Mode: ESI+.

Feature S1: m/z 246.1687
[mz[246.1689]=999[C12H24NO4+ (precursor)] mz[224.0824]=19 mz[223.0364]=31 mz[188.1066]=17 mz[187.0944]=217[C9H15O4+] mz[171.9819]=9 mz[162.9985]=11 mz[160.9482]=11 mz[147.9807]=12 mz[145.1051]=13 mz[86.0230]=10 mz[85.0580]=17 mz[85.0218]=155]
Interpretation: Ion formula C12H24NO4+; adduct and structure open. A better scan would help confirm this. Observed at 127 s.

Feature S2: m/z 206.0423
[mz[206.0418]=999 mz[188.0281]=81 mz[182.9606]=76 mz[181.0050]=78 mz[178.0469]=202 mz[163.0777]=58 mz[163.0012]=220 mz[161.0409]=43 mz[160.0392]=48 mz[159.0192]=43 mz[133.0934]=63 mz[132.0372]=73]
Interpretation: Ion formula probably C10H8NO4+. A better scan would help confirm this. Observed at 105 s.

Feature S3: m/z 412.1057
[mz[397.0684]=74 mz[353.9799]=61 mz[353.9499]=77 mz[351.9567]=48 mz[333.9339]=66 mz[333.1542]=213 mz[332.1461]=268[C16H23NNaO5+] mz[313.9994]=53 mz[300.0326]=61 mz[291.9507]=66 mz[290.0611]=45[C12H13NNaO6+] mz[274.0717]=130 mz[273.0735]=999 mz[258.0431]=128[C10H12NO5S+] mz[257.0373]=42 mz[256.1805]=74 mz[228.0482]=72 mz[224.0256]=106 mz[217.0773]=88 mz[179.0732]=61[C7H15O3S+] mz[177.0651]=42 mz[167.1119]=50]
Interpretation: Ion formula probably C16H23NNaO8S+. Another ion of the same compound would help confirm this. Observed at 123 s.

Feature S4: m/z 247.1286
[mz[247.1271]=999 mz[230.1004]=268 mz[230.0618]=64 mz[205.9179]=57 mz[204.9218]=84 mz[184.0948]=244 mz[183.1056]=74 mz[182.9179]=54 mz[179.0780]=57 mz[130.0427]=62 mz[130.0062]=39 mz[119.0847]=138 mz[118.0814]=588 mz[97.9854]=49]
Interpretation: Ion formula C10H19N2O5+; adduct and structure open. A better scan would help confirm this. Observed at 35 s.

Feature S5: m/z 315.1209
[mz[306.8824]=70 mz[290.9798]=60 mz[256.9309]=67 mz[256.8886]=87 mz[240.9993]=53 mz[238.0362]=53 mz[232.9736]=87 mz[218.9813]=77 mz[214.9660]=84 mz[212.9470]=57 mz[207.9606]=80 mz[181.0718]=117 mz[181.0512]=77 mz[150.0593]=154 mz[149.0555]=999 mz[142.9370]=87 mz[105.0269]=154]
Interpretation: Ion formula C18H19O5+; adduct and structure open. A better scan would help confirm this. Much of the strong signal is not assigned to this ion. Observed at 61 s.

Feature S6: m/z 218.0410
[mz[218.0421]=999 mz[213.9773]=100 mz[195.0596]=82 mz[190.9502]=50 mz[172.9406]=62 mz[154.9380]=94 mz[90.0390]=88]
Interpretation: Ion formula C9H9NNaO4+; adduct and structure open. Another ion of the same compound would help confirm this. Observed at 57 s.

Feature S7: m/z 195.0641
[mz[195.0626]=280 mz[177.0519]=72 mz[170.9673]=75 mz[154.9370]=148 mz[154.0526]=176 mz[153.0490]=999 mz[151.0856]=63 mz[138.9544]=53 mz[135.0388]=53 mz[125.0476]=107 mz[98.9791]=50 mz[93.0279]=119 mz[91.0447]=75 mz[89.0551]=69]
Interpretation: Ion formula C10H11O4+; adduct and structure open. A better scan would help confirm this. Much of the strong signal is not assigned to this ion. Observed at 119 s.

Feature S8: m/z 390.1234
[mz[390.1245]=363[C16H24NO8S+ (precursor)] mz[331.0488]=122[C13H15O8S+] mz[313.9619]=48 mz[310.1653]=356[C16H24NO5+] mz[289.0378]=39 mz[255.9155]=55 mz[253.0999]=48 mz[252.2609]=52 mz[252.0957]=96 mz[251.9210]=57 mz[251.0913]=999 mz[250.0906]=48 mz[225.0278]=42 mz[214.0882]=61[C10H16NO2S+] mz[213.0150]=42 mz[208.0648]=39 mz[207.0550]=94 mz[203.0692]=59[C12H11O3+] mz[180.0665]=127 mz[149.0561]=39 mz[137.0806]=77[C5H13O4+] mz[99.0367]=46]
Interpretation: Ion formula probably C16H24NO8S+. A better scan would help confirm this. Observed at 123 s.
Candidates for C16H24NO8S [M]+, with the chance of each: COc1cc(C=CC(=O)OCC[N+](C)(C)C)cc(OC)c1OS(=O)(=O)O (in silico): 0.12; none of these: 0.88

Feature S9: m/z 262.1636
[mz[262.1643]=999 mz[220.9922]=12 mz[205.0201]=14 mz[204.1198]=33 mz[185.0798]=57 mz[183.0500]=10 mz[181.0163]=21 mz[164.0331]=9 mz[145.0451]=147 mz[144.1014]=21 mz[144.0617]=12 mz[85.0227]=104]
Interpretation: Ion C12H24NO5+, likely [M+H]+ of C12H23NO5; structure open. Observed at 30 s.

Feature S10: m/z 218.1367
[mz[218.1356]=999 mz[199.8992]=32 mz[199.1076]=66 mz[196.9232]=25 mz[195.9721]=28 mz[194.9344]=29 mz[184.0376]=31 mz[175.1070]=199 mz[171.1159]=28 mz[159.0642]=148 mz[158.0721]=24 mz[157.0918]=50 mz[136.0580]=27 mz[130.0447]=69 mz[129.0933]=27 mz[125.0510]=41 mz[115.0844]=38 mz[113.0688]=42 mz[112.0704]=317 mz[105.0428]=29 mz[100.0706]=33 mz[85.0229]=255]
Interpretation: Ion formula C10H20NO4+; adduct and structure open. Observed at 28 s.

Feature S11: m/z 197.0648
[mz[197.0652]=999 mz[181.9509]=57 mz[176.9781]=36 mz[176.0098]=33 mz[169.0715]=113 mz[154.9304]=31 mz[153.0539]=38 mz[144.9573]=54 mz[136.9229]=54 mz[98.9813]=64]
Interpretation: Ion formula C7H9N4O3+; adduct and structure open. A better scan would help confirm this. Observed at 53 s.

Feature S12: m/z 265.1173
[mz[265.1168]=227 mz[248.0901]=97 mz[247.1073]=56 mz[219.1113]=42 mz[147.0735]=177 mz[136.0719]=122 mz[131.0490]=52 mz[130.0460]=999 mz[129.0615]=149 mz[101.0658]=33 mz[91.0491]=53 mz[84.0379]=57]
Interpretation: Phenylacetylglutamine, NC(=O)CCC(NC(=O)Cc1ccccc1)C(=O)O; C13H16N2O4, [M+H]+. No standard was run. Much of the strong signal is not assigned to this ion. Observed at 131 s.

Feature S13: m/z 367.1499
[mz[367.1490]=999[C17H23N2O7+ (precursor)] mz[365.1248]=73 mz[351.1262]=89 mz[350.1241]=199[C17H20NO7+] mz[333.1201]=58 mz[332.1132]=164[C17H18NO6+] mz[314.1020]=55[C17H16NO5+] mz[276.1240]=241[C15H18NO4+] mz[258.1183]=117 mz[247.1088]=553[C13H15N2O3+] mz[240.1020]=53[C15H14NO2+] mz[230.0790]=478[C13H12NO3+] mz[229.0928]=137 mz[214.0860]=56[C13H12NO2+] mz[205.0958]=107[C11H13N2O2+] mz[202.0842]=116[C12H12NO2+] mz[201.0765]=60[C9H13O5+] mz[189.0706]=51[C15H9+] mz[188.0587]=93 mz[184.0749]=98[C12H10NO+] mz[132.9592]=55 mz[129.0301]=50[C4H5N2O3+]]
Interpretation: Tentatively Tryptophan 2-C-mannoside, NC(Cc1c(C2OC(CO)C(O)C(O)C2O)[nH]c2ccccc12)C(=O)O (C17H22N2O7, [M+H]+). Observed at 36 s.
Candidates for C17H22N2O7 [M+H]+, with the chance of each: Tryptophan 2-C-mannoside, NC(Cc1c(C2OC(CO)C(O)C(O)C2O)[nH]c2ccccc12)C(=O)O: 0.67; 1-beta-D-Glucopyranosyl-L-tryptophan, NC(Cc1cn(C2OC(CO)C(O)C(O)C2O)c2ccccc12)C(=O)O: 0.03; none of these: 0.30

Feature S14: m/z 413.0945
[mz[355.0739]=74[C17H16NaO7+] mz[321.9864]=54 mz[312.0469]=125 mz[309.9849]=71 mz[283.0126]=64 mz[236.0510]=64[C9H11NNaO5+] mz[226.0419]=91 mz[219.2311]=61 mz[219.0312]=165 mz[218.9691]=67 mz[218.0725]=61 mz[218.0399]=999[C9H9NNaO4+] mz[217.0718]=88 mz[197.0758]=64]
Interpretation: Ion formula probably C18H18N2NaO8+. Another ion of the same compound would help confirm this. Observed at 58 s.

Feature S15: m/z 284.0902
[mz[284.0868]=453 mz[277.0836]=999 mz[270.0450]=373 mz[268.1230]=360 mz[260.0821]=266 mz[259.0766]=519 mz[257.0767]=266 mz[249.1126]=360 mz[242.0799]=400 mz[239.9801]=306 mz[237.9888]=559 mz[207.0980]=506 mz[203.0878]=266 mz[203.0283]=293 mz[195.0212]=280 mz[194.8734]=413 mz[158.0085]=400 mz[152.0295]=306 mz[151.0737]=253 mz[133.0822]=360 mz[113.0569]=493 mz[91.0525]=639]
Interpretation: Neutral losses: HCN to 257.0767, C2H2O to 242.0799. Formula: undetermined. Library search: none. Observed at 132 s.

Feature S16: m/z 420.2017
[mz[420.2016]=999[C22H30NO7+ (precursor)] mz[245.1719]=19 mz[244.1682]=139[C16H22NO+] mz[227.1414]=8[C16H19O+] mz[202.1283]=6 mz[201.1249]=32[C14H17O+] mz[199.1103]=22[C14H15O+]]
Interpretation: [M+H]+ of C22H29NO7; a weak lead is O=C(O)C1OC(Oc2ccc3c(c2)C24CCCCC2C(C3)NCC4)C(O)C(O)C1O or something close to it. Class: Morphinans. Observed at 129 s.
Candidates for C22H29NO7 [M+H]+, with the chance of each: O=C(O)C1OC(Oc2ccc3c(c2)C24CCCCC2C(C3)NCC4)C(O)C(O)C1O: 0.68; O=C(O)C1OC(Oc2ccc3c(c2)C24CCNC(CC2)CC4CC3)C(O)C(O)C1O: 0.04; none of these: 0.28

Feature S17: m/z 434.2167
[mz[434.2170]=999[C23H32NO7+ (precursor)] mz[259.1875]=60 mz[258.1836]=306[C17H24NO+] mz[201.1248]=35[C14H17O+] mz[199.1100]=24[C14H15O+]]
Interpretation: [M+H]+ of C23H31NO7; a weak lead is dextrorphan O-glucuronide, CN1CCC23CCCCC2C1Cc1ccc(OC2OC(C(=O)O)C(O)C(O)C2O)cc13 or something close to it. Class: Morphinans. Observed at 129 s.
Candidates for C23H31NO7 [M+H]+, with the chance of each: dextrorphan O-glucuronide, CN1CCC23CCCCC2C1Cc1ccc(OC2OC(C(=O)O)C(O)C(O)C2O)cc13: 0.68; C[N+]1(C2OC(C(=O)[O-])C(O)C(O)C2O)CCC23CCCCC2C1Cc1ccc(O)cc13 (in silico): 0.03; none of these: 0.29

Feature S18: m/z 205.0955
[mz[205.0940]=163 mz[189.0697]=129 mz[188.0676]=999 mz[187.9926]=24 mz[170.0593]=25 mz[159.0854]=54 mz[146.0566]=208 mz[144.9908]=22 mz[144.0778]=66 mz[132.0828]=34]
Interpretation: Ion formula probably C11H13N2O2+. A better scan would help confirm this. Observed at 81 s.

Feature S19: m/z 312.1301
[mz[289.9541]=32 mz[274.9911]=23 mz[254.9083]=22 mz[250.9172]=26 mz[242.9648]=27 mz[182.0965]=47 mz[182.0409]=22 mz[181.0860]=137 mz[180.0859]=999 mz[180.0636]=118[C9H10NO3+] mz[179.0177]=22 mz[178.9627]=25 mz[151.0560]=25 mz[149.0592]=36 mz[134.0572]=43]
Interpretation: [M+H]+ of C12H17N5O5; a weak lead is N2,N2-Dimethylguanosine, CN(C)c1nc2c(ncn2C2OC(CO)C(O)C2O)c(=O)[nH]1 or something close to it. Observed at 71 s.
Candidates for C12H17N5O5 [M+H]+, with the chance of each: N2,N2-Dimethylguanosine, CN(C)c1nc2c(ncn2C2OC(CO)C(O)C2O)c(=O)[nH]1: 0.47; none of these: 0.53

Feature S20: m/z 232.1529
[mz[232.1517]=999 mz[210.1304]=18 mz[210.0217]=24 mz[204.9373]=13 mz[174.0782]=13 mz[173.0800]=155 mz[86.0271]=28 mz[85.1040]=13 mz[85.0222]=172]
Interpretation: Ion formula C11H22NO4+; adduct and structure open. Observed at 56 s.

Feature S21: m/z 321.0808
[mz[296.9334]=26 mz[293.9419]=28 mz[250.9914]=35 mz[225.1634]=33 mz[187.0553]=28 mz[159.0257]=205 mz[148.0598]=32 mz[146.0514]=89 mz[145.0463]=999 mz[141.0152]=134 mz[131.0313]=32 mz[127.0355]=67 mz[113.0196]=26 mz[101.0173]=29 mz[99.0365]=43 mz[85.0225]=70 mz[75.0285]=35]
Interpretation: Ion C12H17O10+, likely [M+H]+ of C12H16O10; structure open. Much of the strong signal is not assigned to this ion. Observed at 27 s.

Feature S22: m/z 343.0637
[mz[343.0649]=999[C12H16NaO10+ (precursor)] mz[341.0015]=47 mz[324.1128]=60 mz[299.9902]=36 mz[285.2744]=34 mz[262.9948]=58 mz[199.0171]=96 mz[198.0723]=53 mz[193.0877]=45 mz[168.0344]=103 mz[167.0548]=75[C5H11O6+] mz[167.0294]=400[C6H8NaO4+] mz[166.0825]=56 mz[163.0847]=64]
Interpretation: Ion formula probably C12H16NaO10+. Another ion of the same compound would help confirm this. Observed at 26 s.

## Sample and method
Sample origin: Homo sapiens
MS platform: maXis
Material: urine
Clinical group: healthy
Dataset: DrugMetabolism
MassIVE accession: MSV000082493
